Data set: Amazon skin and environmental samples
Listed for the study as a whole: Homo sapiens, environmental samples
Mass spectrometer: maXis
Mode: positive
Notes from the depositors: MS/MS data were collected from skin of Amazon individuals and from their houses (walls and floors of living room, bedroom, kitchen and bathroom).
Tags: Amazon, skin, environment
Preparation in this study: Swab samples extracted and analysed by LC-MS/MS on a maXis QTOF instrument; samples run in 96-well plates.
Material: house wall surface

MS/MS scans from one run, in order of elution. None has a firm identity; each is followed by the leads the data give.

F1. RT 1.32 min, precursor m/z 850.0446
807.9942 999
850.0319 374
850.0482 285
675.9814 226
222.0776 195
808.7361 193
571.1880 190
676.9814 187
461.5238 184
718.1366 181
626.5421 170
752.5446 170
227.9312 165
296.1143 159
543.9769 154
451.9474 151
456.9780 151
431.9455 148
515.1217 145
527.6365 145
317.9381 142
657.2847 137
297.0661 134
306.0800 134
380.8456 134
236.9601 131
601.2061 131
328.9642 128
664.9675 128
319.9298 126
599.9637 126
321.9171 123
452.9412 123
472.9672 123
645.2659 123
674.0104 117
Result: Neutral losses: C3H6 to 807.9942, C6H8O6 to 674.0104.

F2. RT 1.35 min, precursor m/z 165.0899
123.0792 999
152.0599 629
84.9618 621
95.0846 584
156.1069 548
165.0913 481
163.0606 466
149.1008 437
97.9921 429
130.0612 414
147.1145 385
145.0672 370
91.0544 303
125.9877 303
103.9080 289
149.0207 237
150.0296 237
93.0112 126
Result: Tentative composition C8H14NaO2+. This ion alone may not settle the call. Much of the strong signal is not assigned to this ion.

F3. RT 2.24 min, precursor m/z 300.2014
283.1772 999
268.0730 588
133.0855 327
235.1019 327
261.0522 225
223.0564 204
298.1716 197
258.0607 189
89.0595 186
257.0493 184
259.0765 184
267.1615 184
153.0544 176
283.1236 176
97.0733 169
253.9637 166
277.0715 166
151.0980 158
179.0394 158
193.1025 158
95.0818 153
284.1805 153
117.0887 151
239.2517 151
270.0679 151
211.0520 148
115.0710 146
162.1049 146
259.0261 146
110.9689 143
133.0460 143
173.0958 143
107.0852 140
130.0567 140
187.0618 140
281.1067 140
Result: By mass alone: 89.0595 C4H9O2+. Commonly read as 89.0595 (polyethylene glycol unit), though other structures fit.

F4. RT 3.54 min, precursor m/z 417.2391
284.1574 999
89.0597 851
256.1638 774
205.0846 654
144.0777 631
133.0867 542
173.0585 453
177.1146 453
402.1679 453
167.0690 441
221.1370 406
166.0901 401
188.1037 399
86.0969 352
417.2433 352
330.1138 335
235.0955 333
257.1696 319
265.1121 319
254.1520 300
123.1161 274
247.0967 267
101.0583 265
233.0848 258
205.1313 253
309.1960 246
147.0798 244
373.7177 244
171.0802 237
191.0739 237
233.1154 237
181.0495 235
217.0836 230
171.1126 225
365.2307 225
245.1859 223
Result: By mass alone: 133.0867 C6H13O3+, 123.1161 C9H15+, 89.0597 C4H9O2+, 86.0969 C5H12N+. Commonly read as 133.0867 (polyethylene glycol unit), 89.0597 (polyethylene glycol unit), 86.0969 (leucine or isoleucine immonium), though other structures fit.

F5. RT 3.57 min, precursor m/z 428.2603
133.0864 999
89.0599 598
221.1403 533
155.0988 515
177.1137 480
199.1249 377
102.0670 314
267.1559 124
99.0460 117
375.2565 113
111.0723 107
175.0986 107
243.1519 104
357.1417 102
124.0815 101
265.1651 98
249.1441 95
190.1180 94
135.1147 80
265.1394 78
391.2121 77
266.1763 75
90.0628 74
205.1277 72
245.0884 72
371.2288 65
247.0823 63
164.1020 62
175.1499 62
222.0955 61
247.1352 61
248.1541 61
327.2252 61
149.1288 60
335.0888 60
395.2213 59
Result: By mass alone: 133.0864 C6H13O3+, 89.0599 C4H9O2+. Commonly read as 133.0864 (polyethylene glycol unit), 89.0599 (polyethylene glycol unit), though other structures fit.

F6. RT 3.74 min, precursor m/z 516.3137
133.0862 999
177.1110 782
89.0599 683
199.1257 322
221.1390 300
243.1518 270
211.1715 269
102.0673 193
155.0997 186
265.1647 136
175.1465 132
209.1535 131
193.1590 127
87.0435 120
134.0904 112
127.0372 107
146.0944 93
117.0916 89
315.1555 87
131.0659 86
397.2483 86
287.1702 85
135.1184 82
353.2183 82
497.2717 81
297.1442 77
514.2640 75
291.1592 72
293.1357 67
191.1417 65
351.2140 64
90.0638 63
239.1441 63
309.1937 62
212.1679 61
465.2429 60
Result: By mass alone: 117.0916 C6H13O2+, 89.0599 C4H9O2+, 87.0435 C4H7O2+. Commonly read as 89.0599 (polyethylene glycol unit), though other structures fit.

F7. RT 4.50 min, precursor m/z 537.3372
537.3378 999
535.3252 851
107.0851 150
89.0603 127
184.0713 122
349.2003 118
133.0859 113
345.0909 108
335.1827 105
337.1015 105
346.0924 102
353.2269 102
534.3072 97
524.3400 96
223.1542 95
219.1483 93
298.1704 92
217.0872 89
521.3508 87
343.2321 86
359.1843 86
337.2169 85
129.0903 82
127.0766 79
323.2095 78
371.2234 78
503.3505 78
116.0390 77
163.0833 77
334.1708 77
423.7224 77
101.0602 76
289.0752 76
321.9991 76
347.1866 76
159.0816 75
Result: By mass alone: 107.0851 C8H11+, 101.0602 C5H9O2+, 89.0603 C4H9O2+.

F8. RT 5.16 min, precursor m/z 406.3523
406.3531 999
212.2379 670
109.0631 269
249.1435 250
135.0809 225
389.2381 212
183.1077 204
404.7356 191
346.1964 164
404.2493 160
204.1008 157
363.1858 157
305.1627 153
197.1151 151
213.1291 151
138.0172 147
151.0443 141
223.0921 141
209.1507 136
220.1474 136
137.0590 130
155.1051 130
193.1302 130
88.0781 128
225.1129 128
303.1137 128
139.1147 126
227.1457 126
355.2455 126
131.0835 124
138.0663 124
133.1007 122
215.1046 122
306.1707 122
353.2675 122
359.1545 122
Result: By mass alone: 135.0809 C9H11O+, 133.1007 C10H13+.

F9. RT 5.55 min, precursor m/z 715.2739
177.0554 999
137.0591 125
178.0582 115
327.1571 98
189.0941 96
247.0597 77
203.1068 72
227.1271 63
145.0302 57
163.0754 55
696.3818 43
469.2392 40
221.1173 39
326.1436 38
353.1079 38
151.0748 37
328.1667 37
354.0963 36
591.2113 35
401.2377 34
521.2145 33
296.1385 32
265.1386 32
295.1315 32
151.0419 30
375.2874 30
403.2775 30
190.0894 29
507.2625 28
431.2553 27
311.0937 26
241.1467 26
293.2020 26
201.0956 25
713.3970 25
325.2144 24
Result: [M+H]+ of C40H42O12; best candidate, uncertain: COc1cc(C=CC(=O)OCC(Cc2ccc(O)c(OC)c2)C(COC(=O)C=Cc2ccc(O)c(OC)c2)Cc2ccc(O)c(OC)c2)ccc1O.
Peak assignments: 469.2392: C31H33O4+; 327.1571: C20H23O4+; 247.0597: C13H11O5+; 227.1271: C12H19O4+; 203.1068: C13H15O2+; 177.0554: C10H9O3+; 163.0754: C10H11O2+; 137.0591: C8H9O2+
Possible structures for C40H42O12 [M+H]+ (probability): COc1cc(C=CC(=O)OCC(Cc2ccc(O)c(OC)c2)C(COC(=O)C=Cc2ccc(O)c(OC)c2)Cc2ccc(O)c(OC)c2)ccc1O: 70%; COc1ccc(C=CC(=O)OCC(Cc2ccc(O)c(OC)c2)C(COC(=O)C=Cc2ccc(O)c(OC)c2)Cc2ccc(O)c(OC)c2)cc1O: 4%; other: 26%

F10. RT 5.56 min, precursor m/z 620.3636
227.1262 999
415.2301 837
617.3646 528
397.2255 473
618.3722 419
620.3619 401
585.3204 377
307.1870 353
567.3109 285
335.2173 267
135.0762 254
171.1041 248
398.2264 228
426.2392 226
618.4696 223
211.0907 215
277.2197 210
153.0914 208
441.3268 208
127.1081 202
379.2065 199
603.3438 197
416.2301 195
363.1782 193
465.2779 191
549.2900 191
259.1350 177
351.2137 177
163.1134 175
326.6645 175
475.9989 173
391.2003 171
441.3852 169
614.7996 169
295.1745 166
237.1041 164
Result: Tentative composition C30H54NO12+. This ion alone may not settle the call.

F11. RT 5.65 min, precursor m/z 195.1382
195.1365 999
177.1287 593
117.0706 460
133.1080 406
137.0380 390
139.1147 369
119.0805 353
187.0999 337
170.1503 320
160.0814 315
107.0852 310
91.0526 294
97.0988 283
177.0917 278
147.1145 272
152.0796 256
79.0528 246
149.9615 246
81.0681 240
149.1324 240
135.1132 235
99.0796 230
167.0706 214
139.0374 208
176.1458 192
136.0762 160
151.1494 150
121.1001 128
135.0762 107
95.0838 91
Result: Neutral losses: CH2O2 to 149.1324. By mass alone: 149.1324 C11H17+, 136.0762 C8H10NO+, 107.0852 C8H11+. Commonly read as 136.0762 (tyrosine immonium), though other structures fit.

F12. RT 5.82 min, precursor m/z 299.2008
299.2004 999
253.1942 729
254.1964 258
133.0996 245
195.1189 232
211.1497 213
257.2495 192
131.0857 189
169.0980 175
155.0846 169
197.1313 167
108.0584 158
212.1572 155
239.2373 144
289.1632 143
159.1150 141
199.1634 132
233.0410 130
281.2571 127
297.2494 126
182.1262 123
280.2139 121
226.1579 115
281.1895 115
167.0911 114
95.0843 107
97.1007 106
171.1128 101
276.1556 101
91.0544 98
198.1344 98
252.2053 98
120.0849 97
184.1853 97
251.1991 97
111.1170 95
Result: The ion is C20H27O2+.

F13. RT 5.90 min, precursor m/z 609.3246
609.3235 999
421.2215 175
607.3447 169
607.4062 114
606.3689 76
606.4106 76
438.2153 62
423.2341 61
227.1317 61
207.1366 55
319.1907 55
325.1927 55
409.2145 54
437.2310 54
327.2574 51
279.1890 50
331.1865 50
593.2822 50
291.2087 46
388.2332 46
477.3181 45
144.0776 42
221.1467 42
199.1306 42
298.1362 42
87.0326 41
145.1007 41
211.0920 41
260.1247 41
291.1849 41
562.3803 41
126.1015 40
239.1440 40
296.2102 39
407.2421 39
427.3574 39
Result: Tentative composition C30H50NaO11+. This ion alone may not settle the call.

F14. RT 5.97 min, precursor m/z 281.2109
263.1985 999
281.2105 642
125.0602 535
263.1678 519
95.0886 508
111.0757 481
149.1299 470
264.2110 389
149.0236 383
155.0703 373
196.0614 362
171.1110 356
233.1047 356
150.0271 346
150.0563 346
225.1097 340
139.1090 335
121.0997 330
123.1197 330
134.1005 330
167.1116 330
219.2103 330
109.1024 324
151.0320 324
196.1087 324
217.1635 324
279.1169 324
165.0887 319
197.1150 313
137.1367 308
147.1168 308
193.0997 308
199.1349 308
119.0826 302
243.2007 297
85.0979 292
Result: The ion is C17H29O3+. Much of the strong signal is not assigned to this ion.

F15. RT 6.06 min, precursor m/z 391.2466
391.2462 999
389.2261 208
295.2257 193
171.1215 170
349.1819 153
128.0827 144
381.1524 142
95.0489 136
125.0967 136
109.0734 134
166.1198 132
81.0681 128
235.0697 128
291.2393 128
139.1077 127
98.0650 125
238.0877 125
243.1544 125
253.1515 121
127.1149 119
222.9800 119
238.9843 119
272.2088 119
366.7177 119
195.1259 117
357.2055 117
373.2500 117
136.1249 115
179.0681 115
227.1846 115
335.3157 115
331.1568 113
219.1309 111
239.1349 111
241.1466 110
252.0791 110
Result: Tentative composition C21H36NaO5+. This ion alone may not settle the call. Much of the strong signal is not assigned to this ion.

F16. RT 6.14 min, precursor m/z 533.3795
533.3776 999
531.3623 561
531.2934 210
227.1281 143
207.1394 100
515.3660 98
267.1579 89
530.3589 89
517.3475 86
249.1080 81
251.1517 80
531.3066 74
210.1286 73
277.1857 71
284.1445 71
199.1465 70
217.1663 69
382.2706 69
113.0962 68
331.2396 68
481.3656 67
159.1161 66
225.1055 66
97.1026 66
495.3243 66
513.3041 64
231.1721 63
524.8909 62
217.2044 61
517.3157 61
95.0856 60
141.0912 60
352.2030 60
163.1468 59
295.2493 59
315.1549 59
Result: Neutral losses: H2O to 515.3660. By mass alone: 159.1161 C12H15+, 95.0856 C7H11+.

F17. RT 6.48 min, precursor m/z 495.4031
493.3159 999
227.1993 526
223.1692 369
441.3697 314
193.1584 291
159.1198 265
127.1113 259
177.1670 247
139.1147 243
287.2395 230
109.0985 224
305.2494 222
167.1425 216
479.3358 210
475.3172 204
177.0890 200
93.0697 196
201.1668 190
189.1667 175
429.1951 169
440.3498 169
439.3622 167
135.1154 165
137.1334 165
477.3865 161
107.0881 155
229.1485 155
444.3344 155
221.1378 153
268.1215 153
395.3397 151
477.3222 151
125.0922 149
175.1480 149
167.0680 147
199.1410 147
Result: Neutral losses: 3 H2O to 441.3697. By mass alone: 137.1334 C10H17+, 93.0697 C7H9+.

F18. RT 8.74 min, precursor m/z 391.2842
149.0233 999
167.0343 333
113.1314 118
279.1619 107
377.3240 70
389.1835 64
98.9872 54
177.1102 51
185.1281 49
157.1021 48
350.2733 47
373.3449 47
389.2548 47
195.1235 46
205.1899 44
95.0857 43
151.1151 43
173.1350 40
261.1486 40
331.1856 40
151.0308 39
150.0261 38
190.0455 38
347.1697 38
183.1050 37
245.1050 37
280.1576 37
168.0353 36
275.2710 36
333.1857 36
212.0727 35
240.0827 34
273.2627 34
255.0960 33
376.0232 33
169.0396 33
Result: Ion C24H39O4+, likely [M+H]+ of C24H38O4; structure open.
Peak assignments: 167.0343: C8H7O4+; 157.1021: C12H13+; 149.0233: C8H5O3+; 95.0857: C7H11+
Possible structures for C24H38O4 [M+H]+ (probability): Dioctyl Phthalate, CCCCCCCCOC(=O)c1ccccc1C(=O)OCCCCCCCC: 5%; CCCCCCC(C)OC(=O)c1ccccc1C(=O)OC(C)CCCCCC: 5%; bis(6-methylheptan-2-yl) benzene-1,2-dicarboxylate, CC(C)CCCC(C)OC(=O)c1ccccc1C(=O)OC(C)CCCC(C)C: 4%; other: 86%
